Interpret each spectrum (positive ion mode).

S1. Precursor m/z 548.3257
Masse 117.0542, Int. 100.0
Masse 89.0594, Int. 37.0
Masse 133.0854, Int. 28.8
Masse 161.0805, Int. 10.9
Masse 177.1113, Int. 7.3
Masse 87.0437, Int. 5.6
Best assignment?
By mass alone: 161.0805 C7H13O4+, 133.0854 C6H13O3+, 117.0542 C5H9O3+, 89.0594 C4H9O2+, 87.0437 C4H7O2+. Possible markers: 133.0854 (polyethylene glycol unit), 89.0594 (polyethylene glycol unit). RT = 292 s

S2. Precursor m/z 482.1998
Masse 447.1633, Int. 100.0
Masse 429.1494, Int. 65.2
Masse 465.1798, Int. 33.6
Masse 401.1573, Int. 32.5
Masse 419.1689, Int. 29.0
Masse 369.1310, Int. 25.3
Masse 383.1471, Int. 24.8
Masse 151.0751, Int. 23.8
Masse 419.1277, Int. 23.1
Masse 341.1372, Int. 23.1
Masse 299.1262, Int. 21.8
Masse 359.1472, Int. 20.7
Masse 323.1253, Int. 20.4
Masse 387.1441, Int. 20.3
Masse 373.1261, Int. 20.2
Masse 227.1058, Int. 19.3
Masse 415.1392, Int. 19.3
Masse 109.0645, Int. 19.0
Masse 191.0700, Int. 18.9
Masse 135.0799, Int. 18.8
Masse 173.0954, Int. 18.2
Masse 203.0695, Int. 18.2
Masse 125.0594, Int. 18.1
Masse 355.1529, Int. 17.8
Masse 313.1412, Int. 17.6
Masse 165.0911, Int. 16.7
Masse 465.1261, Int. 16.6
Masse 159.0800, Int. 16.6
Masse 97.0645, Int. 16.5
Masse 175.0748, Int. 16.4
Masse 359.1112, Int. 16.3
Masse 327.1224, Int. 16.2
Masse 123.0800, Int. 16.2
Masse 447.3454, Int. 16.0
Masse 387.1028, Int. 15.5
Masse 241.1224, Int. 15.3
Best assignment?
By mass alone: 151.0751 C9H11O2+, 135.0799 C9H11O+, 125.0594 C7H9O2+, 123.0800 C8H11O+, 109.0645 C7H9O+, 97.0645 C6H9O+. RT = 295 s

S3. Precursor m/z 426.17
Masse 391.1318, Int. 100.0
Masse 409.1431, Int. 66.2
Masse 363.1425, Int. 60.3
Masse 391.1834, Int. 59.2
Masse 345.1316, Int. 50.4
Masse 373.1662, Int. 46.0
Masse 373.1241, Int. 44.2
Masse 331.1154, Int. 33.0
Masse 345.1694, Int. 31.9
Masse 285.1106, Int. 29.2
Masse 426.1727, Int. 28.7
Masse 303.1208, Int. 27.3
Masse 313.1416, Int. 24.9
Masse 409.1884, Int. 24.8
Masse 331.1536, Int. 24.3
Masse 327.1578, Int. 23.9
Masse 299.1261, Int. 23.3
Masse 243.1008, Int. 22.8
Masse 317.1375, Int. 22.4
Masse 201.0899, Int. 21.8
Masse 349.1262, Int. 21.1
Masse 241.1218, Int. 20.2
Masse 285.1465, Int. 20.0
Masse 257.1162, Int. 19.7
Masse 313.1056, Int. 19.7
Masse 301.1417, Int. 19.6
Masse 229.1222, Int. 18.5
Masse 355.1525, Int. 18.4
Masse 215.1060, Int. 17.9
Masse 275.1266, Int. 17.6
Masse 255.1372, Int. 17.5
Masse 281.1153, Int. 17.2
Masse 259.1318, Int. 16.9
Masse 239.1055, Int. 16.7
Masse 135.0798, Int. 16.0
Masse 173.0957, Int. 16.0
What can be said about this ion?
By mass alone: 135.0798 C9H11O+. RT = 296 s

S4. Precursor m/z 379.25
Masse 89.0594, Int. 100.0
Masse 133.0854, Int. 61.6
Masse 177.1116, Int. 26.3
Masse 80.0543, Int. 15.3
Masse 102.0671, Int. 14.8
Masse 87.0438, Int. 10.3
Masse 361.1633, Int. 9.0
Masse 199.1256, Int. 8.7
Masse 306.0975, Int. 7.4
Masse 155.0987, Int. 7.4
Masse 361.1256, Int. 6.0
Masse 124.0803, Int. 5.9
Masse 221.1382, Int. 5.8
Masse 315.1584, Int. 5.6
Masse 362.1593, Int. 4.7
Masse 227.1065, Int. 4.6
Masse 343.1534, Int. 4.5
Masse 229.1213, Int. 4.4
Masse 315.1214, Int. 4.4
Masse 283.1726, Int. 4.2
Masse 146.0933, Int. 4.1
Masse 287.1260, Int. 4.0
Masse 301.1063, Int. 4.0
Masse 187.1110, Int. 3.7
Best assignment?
By mass alone: 133.0854 C6H13O3+, 89.0594 C4H9O2+, 87.0438 C4H7O2+. Possible markers: 133.0854 (polyethylene glycol unit), 89.0594 (polyethylene glycol unit). RT = 298 s

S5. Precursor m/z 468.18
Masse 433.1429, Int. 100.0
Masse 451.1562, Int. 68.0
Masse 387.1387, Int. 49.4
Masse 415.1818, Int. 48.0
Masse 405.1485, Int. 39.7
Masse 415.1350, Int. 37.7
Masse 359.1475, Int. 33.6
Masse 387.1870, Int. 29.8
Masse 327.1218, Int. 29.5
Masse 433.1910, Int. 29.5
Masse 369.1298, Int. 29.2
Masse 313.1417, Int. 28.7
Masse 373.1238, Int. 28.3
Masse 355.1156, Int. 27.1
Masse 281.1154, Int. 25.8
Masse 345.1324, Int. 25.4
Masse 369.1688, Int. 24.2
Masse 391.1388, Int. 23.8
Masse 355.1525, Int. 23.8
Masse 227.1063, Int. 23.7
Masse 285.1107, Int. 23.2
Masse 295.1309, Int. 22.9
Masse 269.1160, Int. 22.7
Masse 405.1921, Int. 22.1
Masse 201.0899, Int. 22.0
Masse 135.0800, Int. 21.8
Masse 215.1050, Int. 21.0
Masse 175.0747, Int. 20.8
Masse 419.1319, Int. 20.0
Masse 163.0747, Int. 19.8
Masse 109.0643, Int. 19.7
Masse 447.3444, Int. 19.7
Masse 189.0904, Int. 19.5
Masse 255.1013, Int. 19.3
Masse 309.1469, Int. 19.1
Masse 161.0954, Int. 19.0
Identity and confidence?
Likely metal adduct ion. RT = 300 s

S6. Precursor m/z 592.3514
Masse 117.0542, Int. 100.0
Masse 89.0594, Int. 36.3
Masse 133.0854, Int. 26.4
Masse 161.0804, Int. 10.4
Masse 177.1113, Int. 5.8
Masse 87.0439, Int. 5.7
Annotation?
By mass alone: 161.0804 C7H13O4+, 133.0854 C6H13O3+, 117.0542 C5H9O3+, 89.0594 C4H9O2+, 87.0439 C4H7O2+. Possible markers: 133.0854 (polyethylene glycol unit), 89.0594 (polyethylene glycol unit). RT = 301 s

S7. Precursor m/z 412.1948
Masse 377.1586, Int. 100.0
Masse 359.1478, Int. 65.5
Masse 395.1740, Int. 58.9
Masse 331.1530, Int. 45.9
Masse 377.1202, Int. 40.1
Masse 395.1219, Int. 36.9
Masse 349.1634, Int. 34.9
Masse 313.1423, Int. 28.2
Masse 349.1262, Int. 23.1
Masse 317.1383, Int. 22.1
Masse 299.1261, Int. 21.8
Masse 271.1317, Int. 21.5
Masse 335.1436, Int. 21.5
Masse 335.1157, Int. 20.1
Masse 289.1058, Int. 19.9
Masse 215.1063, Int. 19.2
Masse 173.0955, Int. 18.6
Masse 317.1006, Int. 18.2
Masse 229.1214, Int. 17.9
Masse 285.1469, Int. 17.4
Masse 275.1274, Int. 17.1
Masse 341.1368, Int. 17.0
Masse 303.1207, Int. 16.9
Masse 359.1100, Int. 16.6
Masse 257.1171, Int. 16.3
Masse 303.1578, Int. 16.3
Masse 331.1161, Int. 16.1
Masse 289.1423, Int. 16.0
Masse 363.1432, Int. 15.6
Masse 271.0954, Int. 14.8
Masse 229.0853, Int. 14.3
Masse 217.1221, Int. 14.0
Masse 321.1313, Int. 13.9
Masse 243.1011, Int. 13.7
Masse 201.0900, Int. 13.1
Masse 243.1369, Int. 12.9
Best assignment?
Unknown. RT = 302 s

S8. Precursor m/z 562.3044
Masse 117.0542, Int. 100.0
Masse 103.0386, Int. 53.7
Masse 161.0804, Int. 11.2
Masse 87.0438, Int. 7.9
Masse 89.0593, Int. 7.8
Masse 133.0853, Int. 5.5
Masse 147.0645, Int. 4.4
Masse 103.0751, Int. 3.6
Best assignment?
By mass alone: 161.0804 C7H13O4+, 133.0853 C6H13O3+, 117.0542 C5H9O3+, 103.0386 C4H7O3+, 89.0593 C4H9O2+, 87.0438 C4H7O2+. RT = 303 s

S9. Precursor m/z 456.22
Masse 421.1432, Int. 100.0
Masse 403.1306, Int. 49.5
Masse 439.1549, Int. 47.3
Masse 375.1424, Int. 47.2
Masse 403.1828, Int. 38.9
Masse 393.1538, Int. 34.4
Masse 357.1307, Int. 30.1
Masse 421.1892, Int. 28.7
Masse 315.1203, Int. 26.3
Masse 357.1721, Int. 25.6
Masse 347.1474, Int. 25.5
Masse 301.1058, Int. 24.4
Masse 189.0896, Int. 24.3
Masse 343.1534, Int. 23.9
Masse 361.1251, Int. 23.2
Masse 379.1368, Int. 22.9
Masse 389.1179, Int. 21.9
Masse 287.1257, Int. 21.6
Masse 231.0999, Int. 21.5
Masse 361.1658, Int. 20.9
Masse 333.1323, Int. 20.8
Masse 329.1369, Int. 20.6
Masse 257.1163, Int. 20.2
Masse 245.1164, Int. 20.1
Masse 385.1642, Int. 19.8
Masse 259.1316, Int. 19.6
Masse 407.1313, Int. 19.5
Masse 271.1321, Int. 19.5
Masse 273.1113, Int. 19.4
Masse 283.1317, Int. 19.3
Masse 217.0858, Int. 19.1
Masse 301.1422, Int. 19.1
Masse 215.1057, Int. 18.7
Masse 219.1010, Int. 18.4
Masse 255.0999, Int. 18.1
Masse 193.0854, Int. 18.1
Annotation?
Unassigned. RT = 304 s

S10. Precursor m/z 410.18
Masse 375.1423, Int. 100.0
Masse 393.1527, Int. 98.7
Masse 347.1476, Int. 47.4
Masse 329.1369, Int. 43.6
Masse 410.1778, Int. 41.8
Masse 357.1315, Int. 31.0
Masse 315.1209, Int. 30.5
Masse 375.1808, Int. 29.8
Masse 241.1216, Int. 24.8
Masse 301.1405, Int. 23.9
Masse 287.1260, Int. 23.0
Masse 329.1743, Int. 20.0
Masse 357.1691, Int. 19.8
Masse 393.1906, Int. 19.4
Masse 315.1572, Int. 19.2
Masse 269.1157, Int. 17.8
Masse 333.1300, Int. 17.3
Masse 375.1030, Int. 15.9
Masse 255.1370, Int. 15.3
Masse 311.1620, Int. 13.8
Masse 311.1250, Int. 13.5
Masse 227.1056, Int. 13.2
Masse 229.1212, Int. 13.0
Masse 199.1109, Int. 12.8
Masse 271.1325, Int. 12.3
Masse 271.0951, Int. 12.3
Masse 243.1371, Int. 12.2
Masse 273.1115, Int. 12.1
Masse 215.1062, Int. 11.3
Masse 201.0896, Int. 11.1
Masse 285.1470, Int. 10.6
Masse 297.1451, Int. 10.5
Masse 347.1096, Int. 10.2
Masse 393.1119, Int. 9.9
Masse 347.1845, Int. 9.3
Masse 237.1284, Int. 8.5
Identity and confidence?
No annotation. RT = 305 s

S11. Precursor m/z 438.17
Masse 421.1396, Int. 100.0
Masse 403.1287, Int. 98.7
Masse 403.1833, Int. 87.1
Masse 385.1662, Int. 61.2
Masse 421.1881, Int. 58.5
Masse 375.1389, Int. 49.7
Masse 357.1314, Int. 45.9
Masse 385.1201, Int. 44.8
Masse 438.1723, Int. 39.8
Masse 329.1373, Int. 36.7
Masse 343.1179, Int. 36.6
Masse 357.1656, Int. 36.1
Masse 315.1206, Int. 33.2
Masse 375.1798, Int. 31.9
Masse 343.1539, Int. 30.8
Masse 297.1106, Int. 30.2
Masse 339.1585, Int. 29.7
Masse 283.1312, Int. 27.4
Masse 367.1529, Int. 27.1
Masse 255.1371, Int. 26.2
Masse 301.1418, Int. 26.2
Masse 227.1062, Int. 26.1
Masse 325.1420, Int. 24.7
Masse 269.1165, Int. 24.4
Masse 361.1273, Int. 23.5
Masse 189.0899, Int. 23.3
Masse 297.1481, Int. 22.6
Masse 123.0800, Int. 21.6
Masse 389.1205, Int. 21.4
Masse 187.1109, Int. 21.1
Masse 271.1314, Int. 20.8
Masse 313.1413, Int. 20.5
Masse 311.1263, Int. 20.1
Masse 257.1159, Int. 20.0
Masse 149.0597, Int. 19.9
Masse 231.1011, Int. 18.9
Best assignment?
By mass alone: 123.0800 C8H11O+. RT = 306 s

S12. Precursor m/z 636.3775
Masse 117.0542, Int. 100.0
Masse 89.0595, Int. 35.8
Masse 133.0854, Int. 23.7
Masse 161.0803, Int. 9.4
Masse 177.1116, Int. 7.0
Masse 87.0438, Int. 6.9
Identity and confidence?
By mass alone: 161.0803 C7H13O4+, 133.0854 C6H13O3+, 117.0542 C5H9O3+, 89.0595 C4H9O2+, 87.0438 C4H7O2+. Possible markers: 133.0854 (polyethylene glycol unit), 89.0595 (polyethylene glycol unit). RT = 310 s

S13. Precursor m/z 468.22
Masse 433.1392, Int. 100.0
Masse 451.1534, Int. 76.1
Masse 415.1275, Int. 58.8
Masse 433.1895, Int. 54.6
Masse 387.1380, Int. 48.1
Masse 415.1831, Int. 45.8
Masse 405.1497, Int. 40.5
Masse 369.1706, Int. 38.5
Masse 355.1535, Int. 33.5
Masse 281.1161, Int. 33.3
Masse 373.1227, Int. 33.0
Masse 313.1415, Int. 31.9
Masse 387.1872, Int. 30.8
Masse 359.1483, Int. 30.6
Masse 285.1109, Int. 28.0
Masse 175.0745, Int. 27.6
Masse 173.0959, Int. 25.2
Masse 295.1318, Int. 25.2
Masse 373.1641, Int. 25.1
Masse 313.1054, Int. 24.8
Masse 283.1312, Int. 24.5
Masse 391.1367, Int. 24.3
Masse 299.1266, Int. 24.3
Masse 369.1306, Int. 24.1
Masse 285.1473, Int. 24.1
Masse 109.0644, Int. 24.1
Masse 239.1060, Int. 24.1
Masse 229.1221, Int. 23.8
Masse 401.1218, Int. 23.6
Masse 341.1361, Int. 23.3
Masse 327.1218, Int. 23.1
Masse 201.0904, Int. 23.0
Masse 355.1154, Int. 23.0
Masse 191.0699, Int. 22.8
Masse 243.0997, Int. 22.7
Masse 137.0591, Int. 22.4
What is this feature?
By mass alone: 109.0644 C7H9O+. RT = 311 s

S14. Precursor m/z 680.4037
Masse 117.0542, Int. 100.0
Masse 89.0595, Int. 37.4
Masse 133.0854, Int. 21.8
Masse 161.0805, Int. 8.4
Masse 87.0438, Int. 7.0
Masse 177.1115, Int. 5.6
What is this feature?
By mass alone: 161.0805 C7H13O4+, 133.0854 C6H13O3+, 117.0542 C5H9O3+, 89.0595 C4H9O2+, 87.0438 C4H7O2+. Possible markers: 133.0854 (polyethylene glycol unit), 89.0595 (polyethylene glycol unit). RT = 319 s

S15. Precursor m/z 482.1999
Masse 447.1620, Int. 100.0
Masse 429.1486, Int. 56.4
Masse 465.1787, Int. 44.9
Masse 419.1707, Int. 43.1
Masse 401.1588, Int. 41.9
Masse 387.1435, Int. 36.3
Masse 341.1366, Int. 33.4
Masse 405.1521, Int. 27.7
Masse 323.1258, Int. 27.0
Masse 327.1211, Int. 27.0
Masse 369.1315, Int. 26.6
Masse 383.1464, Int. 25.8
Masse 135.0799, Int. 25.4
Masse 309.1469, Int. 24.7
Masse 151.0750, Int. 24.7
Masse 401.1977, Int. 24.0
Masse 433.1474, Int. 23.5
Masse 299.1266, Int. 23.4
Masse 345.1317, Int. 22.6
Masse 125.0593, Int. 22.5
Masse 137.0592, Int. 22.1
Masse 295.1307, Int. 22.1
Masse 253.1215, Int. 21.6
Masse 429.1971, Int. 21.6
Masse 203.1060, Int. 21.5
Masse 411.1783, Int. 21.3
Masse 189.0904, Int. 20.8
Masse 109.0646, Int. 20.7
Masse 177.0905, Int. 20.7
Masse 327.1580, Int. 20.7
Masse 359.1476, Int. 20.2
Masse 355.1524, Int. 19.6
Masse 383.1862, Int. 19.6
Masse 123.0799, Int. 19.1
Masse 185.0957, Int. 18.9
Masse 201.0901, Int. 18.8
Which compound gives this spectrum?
By mass alone: 151.0750 C9H11O2+, 137.0592 C8H9O2+, 135.0799 C9H11O+, 125.0593 C7H9O2+, 123.0799 C8H11O+, 109.0646 C7H9O+. RT = 319 s

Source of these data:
Source given for the study: environmental samples
MS platform: Q Exactive
Study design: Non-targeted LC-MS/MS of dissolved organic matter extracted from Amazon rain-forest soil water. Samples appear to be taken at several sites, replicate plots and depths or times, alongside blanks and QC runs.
Extract: solid phase extraction (PPL), methanol
Material: soil dissolved organic matter
Method: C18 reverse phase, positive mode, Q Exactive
Setting: Amazon rain-forest soil
Project: Soil DOM
Accession: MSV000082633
